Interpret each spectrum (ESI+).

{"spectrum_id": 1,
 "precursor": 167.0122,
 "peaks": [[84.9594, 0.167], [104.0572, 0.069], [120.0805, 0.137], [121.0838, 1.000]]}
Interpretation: Likely inorganic or metal-containing ion. A better scan would help confirm this. Confidence 0.76. Eluted at 33 s.

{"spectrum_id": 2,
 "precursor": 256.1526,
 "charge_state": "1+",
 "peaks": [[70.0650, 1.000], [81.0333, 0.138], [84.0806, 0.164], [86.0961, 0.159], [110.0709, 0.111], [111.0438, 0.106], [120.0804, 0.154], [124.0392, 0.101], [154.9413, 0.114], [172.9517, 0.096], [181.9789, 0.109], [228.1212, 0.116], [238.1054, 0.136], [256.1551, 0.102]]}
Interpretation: Mass differences fit C2H4 to 228.1212. Fragments with one fitting formula: 124.0392 C6H6NO2+, 120.0804 C8H10N+, 111.0438 C6H7O2+, 110.0709 C5H8N3+, 86.0961 C5H12N+, 84.0806 C5H10N+, 81.0333 C5H5O+, 70.0650 C4H8N+. Possible markers: 120.0804 (phenylalanine immonium), 86.0961 (leucine or isoleucine immonium), 84.0806 (lysine or pipecolate immonium). No confident formula. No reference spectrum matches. Eluted at 35 s.

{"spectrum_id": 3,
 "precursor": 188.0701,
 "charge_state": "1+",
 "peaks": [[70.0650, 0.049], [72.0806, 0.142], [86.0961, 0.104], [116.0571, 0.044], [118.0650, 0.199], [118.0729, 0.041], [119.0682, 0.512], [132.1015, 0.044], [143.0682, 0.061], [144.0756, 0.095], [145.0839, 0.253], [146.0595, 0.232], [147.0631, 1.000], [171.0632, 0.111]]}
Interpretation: Composition C11H10NO2+; not identified further. Much of the strong signal is not assigned to this ion. Eluted at 48 s.

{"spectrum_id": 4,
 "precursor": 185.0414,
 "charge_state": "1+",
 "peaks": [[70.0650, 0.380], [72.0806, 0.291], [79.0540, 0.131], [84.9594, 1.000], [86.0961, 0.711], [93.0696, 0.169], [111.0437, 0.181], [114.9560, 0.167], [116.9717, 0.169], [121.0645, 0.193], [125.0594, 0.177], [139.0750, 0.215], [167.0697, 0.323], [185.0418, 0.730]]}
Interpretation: No confident formula. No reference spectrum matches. Eluted at 62 s.

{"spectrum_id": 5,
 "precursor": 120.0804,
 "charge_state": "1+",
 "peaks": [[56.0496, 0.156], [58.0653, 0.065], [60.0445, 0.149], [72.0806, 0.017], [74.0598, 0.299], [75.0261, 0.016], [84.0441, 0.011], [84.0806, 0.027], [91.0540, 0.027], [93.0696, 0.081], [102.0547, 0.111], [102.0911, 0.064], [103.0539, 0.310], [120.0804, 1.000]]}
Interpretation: Composition C8H10N+; not identified further. Eluted at 72 s.

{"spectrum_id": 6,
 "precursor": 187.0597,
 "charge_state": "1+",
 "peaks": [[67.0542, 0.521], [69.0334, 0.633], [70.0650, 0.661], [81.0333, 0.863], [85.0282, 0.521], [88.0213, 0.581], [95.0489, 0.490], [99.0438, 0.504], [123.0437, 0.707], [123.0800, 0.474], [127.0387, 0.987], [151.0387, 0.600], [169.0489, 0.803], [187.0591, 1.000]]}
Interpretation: Mass differences fit H2O to 169.0489, 2 H2O to 151.0387, C2H4O2 to 127.0387, CH2O2 + H2O to 123.0437. Fragments with one fitting formula: 169.0489 C8H9O4+, 127.0387 C6H7O3+, 123.0437 C7H7O2+, 99.0438 C5H7O2+, 95.0489 C6H7O+, 85.0282 C4H5O2+, 81.0333 C5H5O+, 69.0334 C4H5O+, 67.0542 C5H7+. No confident formula. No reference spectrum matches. Eluted at 98 s.

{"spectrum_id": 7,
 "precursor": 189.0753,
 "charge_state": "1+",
 "peaks": [[69.0334, 0.426, "C4H5O+"], [81.0333, 0.219, "C5H5O+"], [85.0282, 0.372, "C4H5O2+"], [97.0282, 0.708, "C5H5O2+ (loss of C3H8O3)"], [99.0438, 0.133, "C5H7O2+ (loss of C3H6O3)"], [105.9627, 1.000], [109.0282, 0.149, "C6H5O2+ (loss of C2H8O3)"], [116.9659, 0.120], [127.0386, 0.276, "C6H7O3+ (loss of C2H6O2)"], [139.9818, 0.108], [145.0639, 0.092], [149.9522, 0.347], [167.9619, 0.081], [167.9758, 0.147]]}
Interpretation: Composition C8H13O5+; not identified further. Confidence 0.90. Eluted at 100 s.
Candidates for C8H14O6 [M+H-H2O]+, with the chance of each: CC1OC2OC(C(O)CO)C(O)C2O1: 11%; other: 89%

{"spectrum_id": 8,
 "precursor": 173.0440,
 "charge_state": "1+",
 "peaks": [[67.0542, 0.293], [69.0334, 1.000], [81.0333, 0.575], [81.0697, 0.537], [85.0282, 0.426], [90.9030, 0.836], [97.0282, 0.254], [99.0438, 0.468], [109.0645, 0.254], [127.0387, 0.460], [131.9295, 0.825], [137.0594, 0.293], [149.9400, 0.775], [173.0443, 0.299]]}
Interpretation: Mass differences fit CH2O2 to 127.0387, C2H2O3 to 99.0438. Fragments with one fitting formula: 127.0387 C6H7O3+, 99.0438 C5H7O2+, 97.0282 C5H5O2+, 85.0282 C4H5O2+, 81.0333 C5H5O+, 69.0334 C4H5O+, 67.0542 C5H7+. No confident formula. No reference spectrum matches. Eluted at 102 s.

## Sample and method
Species: Mus musculus
MS platform: Q Exactive
Method: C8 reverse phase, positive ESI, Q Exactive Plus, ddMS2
Material: stomach tissue
Data set: Mice GIMap Stomach Positive
